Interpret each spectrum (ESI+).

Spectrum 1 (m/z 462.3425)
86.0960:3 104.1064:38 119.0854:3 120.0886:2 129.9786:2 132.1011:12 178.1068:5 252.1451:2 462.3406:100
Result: Assigned ions: 178.1068 C7H16NO4+, 132.1011 C6H14NO2+, 104.1064 C5H14NO+. [M+H]+ of C24H47NO7; a weak lead is LDGCC 14:0, CCCCCCCCCCCCCC(=O)OCC(O)COC(OCC[N+](C)(C)C)C(=O)[O-] or something close to it. Estimated probability 0.60. It comes off at 513 s.
Structure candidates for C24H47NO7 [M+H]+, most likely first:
  0.60 LDGCC 14:0, CCCCCCCCCCCCCC(=O)OCC(O)COC(OCC[N+](C)(C)C)C(=O)[O-]
  0.40 not listed

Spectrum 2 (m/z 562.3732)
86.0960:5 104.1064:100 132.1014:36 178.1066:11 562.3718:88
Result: Peaks explained: 178.1066 C7H16NO4+, 132.1014 C6H14NO2+, 104.1064 C5H14NO+, 86.0960 C5H12N+. Best ion formula, uncertain: C32H52NO7+. Estimated probability 0.85. It comes off at 534 s.

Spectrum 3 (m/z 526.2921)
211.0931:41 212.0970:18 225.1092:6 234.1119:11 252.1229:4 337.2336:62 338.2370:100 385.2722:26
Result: Mass differences fit C2H8NO4P to 385.2722. Peaks explained: 385.2722 C25H37O3+, 234.1119 C13H16NO3+. Best ion formula, uncertain: C27H45NO7P+. It comes off at 536 s.

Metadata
Source given for the study: environmental samples
Mass spectrometer: LTQ Orbitrap Elite
Material: seawater or river water
Method: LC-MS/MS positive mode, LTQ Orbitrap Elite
Setting: surf zone
Latitude and longitude as deposited: 32.63 N, 117.14 W
Extract: PPL solid-phase extraction
Study: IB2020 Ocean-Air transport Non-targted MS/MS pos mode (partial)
